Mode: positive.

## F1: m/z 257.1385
Intense [50-100%]: [95.086 [C7H11+]]
Moderate [15-50%]: [140.068, 257.138 [precursor]]
Faint [0-15%]: [96.089, 97.065 [C6H9O+], 117.055 [C5H9O3+], 123.080 [C8H11O+], 141.091 [C8H13O2+], 159.102 [C8H15O3+ loss of C5H6O2], 235.092]
Annotation: Tentative composition C13H21O5+. Estimated probability 0.72. Retention time: 4.0 min.

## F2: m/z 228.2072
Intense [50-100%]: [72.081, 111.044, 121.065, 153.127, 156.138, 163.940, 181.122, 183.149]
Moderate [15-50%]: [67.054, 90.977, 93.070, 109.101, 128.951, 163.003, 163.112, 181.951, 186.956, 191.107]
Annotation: Tentative composition C12H26N3O+. This spectrum alone may not be enough to confirm it. Retention time: 4.1 min.

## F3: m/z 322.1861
Intense [50-100%]: [117.055 [C5H9O3+], 287.149 [C14H23O6+ loss of H2O + NH3]]
Moderate [15-50%]: [97.101 [C7H13+], 125.096 [C8H13O+], 189.112 [C9H17O4+], 227.128 [C12H19O4+ loss of C2H9NO3], 245.138 [C12H21O5+ loss of C2H7NO2], 259.063]
Faint [0-15%]: [57.034 [C3H5O+], 83.085 [C6H11+], 107.086 [C8H11+], 118.058, 171.102 [C9H15O3+], 228.131, 282.079, 288.152]
Annotation: Tentative composition C14H28NO7+. Retention time: 4.4 min.

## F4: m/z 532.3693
Intense [50-100%]: [89.060 [C4H9O2+], 133.086 [C6H13O3+]]
Moderate [15-50%]: [59.049 [C3H7O+], 103.075 [C5H11O2+], 147.102 [C7H15O3+]]
Faint [0-15%]: [87.044 [C4H7O2+], 101.060 [C5H9O2+], 177.112 [C8H17O4+], 191.128 [C9H19O4+], 205.143 [C10H21O4+], 515.343 [C24H51O11+ loss of NH3]]
Annotation: Likely formula C24H50O11 ([M+NH4]+, ion C24H54NO11+). Likely class: Organooxygen compounds. Estimated probability 0.88. Retention time: 4.1 min.
Possible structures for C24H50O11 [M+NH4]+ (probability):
  COCCOCCOCCOCCOCCOCCOCCOCCOCCOCCOC(C)C: 17%
  other: 83%

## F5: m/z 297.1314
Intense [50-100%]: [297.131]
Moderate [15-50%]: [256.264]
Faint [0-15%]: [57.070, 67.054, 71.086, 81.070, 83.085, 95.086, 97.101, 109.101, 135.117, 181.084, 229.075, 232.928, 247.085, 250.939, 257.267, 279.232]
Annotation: Tentative composition C13H22NaO6+. Retention time: 4.1 min.

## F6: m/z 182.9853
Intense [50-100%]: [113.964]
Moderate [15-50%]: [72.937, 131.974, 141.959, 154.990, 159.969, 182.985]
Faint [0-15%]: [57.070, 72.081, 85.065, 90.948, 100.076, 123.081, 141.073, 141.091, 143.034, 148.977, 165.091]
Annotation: Likely inorganic or metal-containing ion. Estimated probability 0.80. Retention time: 4.0 min.

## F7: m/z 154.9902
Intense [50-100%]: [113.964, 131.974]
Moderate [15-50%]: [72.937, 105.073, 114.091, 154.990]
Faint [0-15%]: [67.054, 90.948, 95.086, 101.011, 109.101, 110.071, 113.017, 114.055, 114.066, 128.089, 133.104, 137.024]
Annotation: Reads as iron adduct ion (FeC4H7N2O+). Estimated probability 0.93. Retention time: 4.4 min.

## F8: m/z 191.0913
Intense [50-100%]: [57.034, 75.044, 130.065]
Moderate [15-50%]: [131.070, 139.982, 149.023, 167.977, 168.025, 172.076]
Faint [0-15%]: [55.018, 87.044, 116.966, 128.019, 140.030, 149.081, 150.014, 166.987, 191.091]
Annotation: Likely formula C8H14O5 ([M+H]+, ion C8H15O5+). Retention time: 4.4 min.

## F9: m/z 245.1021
Intense [50-100%]: [101.060 [C5H9O2+], 111.044 [C6H7O2+], 129.055 [C6H9O3+], 205.131, 245.102 [precursor]]
Moderate [15-50%]: [83.049 [C5H7O+], 147.065 [C6H11O4+ loss of C5H6O2]]
Faint [0-15%]: [55.055 [C4H7+], 57.034 [C3H5O+], 112.047, 117.055 [C5H9O3+], 130.058, 178.120, 185.081 [C9H13O4+ loss of C2H4O2]]
Annotation: Likely formula C11H16O6 ([M+H]+, ion C11H17O6+). Estimated probability 0.73. Retention time: 4.1 min.

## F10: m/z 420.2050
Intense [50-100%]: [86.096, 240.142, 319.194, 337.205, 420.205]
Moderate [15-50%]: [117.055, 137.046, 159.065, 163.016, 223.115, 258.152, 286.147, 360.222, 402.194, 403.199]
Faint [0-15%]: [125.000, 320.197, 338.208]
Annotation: Neutral losses: H2O to 402.194, C6H10O5 to 258.152, C6H12O6 to 240.142. Ranked ion formulas (unconfirmed): C19H34NO7S+ (84% of fragment height). The first would be C19H33NO7S as [M+H]+. If C19H34NO7S+: fragments: 402.194 C19H32NO6S+, 337.205 C16H33O5S+, 319.194 C16H31O4S+, 286.147 C14H24NO3S+, 258.152 C13H24NO2S+, 240.142 C13H22NOS+, 223.115 C13H19OS+, 159.065 C7H11O4+, 117.055 C5H9O3+, 86.096 C5H12N+. Retention time: 4.4 min.

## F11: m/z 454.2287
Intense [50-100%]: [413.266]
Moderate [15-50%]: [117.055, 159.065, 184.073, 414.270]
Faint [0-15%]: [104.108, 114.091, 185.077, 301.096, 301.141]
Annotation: Fragments with one fitting formula: 117.055 C5H9O3+, 114.091 C6H12NO+, 104.108 C5H14NO+. Retention time: 4.1 min.

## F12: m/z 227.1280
Intense [50-100%]: [227.128 [precursor]]
Moderate [15-50%]: [97.101 [C7H13+], 125.096 [C8H13O+], 189.112 [C9H17O4+ loss of C3H2]]
Faint [0-15%]: [55.055 [C4H7+], 67.054 [C5H7+], 81.070 [C6H9+], 83.085 [C6H11+], 84.960, 90.977, 107.086 [C8H11+], 109.101 [C8H13+], 161.970, 162.007, 163.002, 163.940, 171.101 [C9H15O3+ loss of C3H4O], 186.956]
Annotation: Tentative composition C12H19O4+. Estimated probability 0.72. Retention time: 4.3 min.

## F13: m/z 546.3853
Intense [50-100%]: [59.049 [C3H7O+], 89.060 [C4H9O2+]]
Moderate [15-50%]: [103.075 [C5H11O2+], 133.086 [C6H13O3+], 147.102 [C7H15O3+], 191.128 [C9H19O4+]]
Faint [0-15%]: [87.044 [C4H7O2+], 101.060 [C5H9O2+], 161.117 [C8H17O3+], 177.112 [C8H17O4+], 205.144 [C10H21O4+], 249.170 [C12H25O5+], 529.358 [C25H53O11+ loss of NH3]]
Annotation: Tentative composition C25H56NO11+. Estimated probability 0.61. Retention time: 4.4 min.
Possible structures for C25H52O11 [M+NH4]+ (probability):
  CCCCOCCOCCOCCOCCOCCOCCOCCOCCOCCOCCOC: 24%
  other: 76%

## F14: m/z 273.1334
Intense [50-100%]: [83.086 [C6H11+], 111.080 [C7H11O+], 175.096 [C8H15O4+ loss of C5H6O2], 273.133 [precursor]]
Moderate [15-50%]: [157.086 [C8H13O3+], 213.112 [C11H17O4+ loss of C2H4O2]]
Faint [0-15%]: [55.055 [C4H7+], 69.070 [C5H9+], 84.089, 93.070 [C7H9+], 112.084, 129.091 [C7H13O2+], 139.075 [C8H11O2+], 176.100]
Annotation: Tentative composition C13H21O6+. Estimated probability 0.59. Retention time: 4.0 min.

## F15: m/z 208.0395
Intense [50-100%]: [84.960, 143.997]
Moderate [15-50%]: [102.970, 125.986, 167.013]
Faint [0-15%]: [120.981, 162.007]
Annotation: Reads as calcium adduct ion (CaC7H10N3O2+). Estimated probability 0.63. Retention time: 4.3 min.

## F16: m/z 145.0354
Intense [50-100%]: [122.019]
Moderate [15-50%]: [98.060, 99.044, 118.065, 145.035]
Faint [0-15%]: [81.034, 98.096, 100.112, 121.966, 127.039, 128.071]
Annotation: Fragments with one fitting formula: 99.044 C5H7O2+. Retention time: 4.0 min.

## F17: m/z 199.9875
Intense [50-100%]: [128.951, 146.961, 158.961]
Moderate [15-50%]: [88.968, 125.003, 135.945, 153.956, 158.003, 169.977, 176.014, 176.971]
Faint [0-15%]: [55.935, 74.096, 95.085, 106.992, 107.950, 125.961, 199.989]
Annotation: Likely inorganic or metal-containing ion. Estimated probability 0.80. Retention time: 4.2 min.

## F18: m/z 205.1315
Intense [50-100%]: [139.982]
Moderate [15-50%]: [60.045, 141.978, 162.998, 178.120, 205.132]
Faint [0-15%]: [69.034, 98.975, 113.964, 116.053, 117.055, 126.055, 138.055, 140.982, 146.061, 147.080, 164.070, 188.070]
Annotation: The ion is C10H18N2NaO+. This scan alone may not settle the call. Much of the strong signal is not assigned to this ion. Retention time: 4.1 min.

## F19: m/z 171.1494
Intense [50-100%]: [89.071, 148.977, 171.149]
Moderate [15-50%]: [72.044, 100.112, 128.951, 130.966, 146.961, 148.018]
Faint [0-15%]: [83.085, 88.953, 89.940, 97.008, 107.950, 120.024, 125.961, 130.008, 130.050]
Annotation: Likely formula C9H18N2O ([M+H]+, ion C9H19N2O+). Retention time: 4.0 min.

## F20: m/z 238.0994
Intense [50-100%]: [198.113, 238.099 [precursor]]
Moderate [15-50%]: [125.015 [C7H6Cl+ chlorobenzyl], 179.062 [C11H12Cl+ loss of C2H5NO], 207.057 [C12H12ClO+ loss of CH5N], 220.089 [C13H15ClN+ loss of H2O]]
Faint [0-15%]: [67.054 [C5H7+], 87.044, 89.060, 95.085 [C7H11+], 152.026 [C8H7ClN+ loss of C5H10O], 153.091, 161.047, 163.031 [C10H8Cl+ loss of C3H9NO], 189.047 [C12H10Cl+ loss of CH7NO], 193.028, 208.061, 221.093]
Annotation: [M+H]+ of C13H16ClNO, probably Ketamine, CNC1(c2ccccc2Cl)CCCCC1=O. Estimated probability 0.83. Retention time: 4.2 min.
Possible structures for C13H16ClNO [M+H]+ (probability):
  Ketamine, CNC1(c2ccccc2Cl)CCCCC1=O: 83%
  1-(2-Chloro-N-methylbenzimidoyl)cyclopentanol, CN=C(c1ccccc1Cl)C1(O)CCCC1: 5%
  1-(2-chlorophenyl)-2-methyliminocyclohexan-1-ol, CN=C1CCCCC1(O)c1ccccc1Cl: 4%
  other: 8%

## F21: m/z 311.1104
Intense [50-100%]: [153.052 [C6H10NaO3+], 311.110 [precursor]]
Moderate [15-50%]: [156.011, 156.077, 251.089 [C11H16NaO5+ loss of C2H4O2]]
Faint [0-15%]: [85.028 [C4H5O2+], 108.044, 113.060 [C6H9O2+], 117.055 [C5H9O3+], 154.055, 159.065 [C7H11O4+], 181.047 [C7H10NaO4+], 218.023, 229.107 [C11H17O5+ loss of C2H3NaO2], 233.101 [C10H17O6+ loss of C3H3NaO], 245.104, 246.044, 252.093]
Annotation: Tentative composition C13H20NaO7+. Another ion of the same compound would help confirm this. Estimated probability 0.72. Retention time: 4.3 min.

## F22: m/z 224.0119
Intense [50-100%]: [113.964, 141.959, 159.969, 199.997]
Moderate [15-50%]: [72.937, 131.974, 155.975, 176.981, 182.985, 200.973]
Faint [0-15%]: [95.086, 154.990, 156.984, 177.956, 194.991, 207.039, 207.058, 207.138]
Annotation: Likely inorganic or metal-containing ion. Estimated probability 0.80. Retention time: 4.0 min.

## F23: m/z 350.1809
Intense [50-100%]: [117.055 [C5H9O3+]]
Moderate [15-50%]: [57.034 [C3H5O+], 301.216]
Faint [0-15%]: [75.044 [C3H7O2+], 113.060 [C6H9O2+], 118.058, 159.065 [C7H11O4+], 173.081 [C8H13O4+], 191.029, 191.092 [C8H15O5+], 233.102 [C10H17O6+], 283.206, 289.066, 295.206, 302.220, 313.216, 319.227, 331.225]
Annotation: Tentative composition C15H28NO8+. Estimated probability 0.54. Retention time: 4.1 min.

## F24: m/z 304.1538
Intense [50-100%]: [113.060 [C6H9O2+]]
Moderate [15-50%]: [159.065 [C7H11O4+], 304.158 [precursor]]
Faint [0-15%]: [114.063, 117.055 [C5H9O3+], 240.142, 258.153, 286.147]
Annotation: Tentative composition C17H22NO4+. Estimated probability 0.71. Retention time: 4.1 min.

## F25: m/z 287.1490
Intense [50-100%]: [97.101 [C7H13+], 125.096 [C8H13O+], 189.112 [C9H17O4+ loss of C5H6O2], 287.149 [precursor]]
Moderate [15-50%]: [83.085 [C6H11+], 107.086 [C8H11+], 113.060 [C6H9O2+], 227.128 [C12H19O4+ loss of C2H4O2]]
Faint [0-15%]: [55.055 [C4H7+], 67.054 [C5H7+], 69.034 [C4H5O+], 81.070 [C6H9+], 126.099, 135.080 [C9H11O+], 143.107 [C8H15O2+], 153.091 [C9H13O2+], 171.101 [C9H15O3+], 190.116]
Annotation: Likely formula C14H22O6 ([M+H]+, ion C14H23O6+). Estimated probability 0.83. Retention time: 4.3 min.

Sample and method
Organism: Baboon
Mass spectrometer: Q Exactive
Preparation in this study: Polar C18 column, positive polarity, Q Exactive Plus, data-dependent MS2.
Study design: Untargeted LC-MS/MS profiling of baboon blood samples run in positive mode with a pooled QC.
Sample: material: blood; method: Polar C18, positive polarity, Q Exactive Plus, ddMS2
Data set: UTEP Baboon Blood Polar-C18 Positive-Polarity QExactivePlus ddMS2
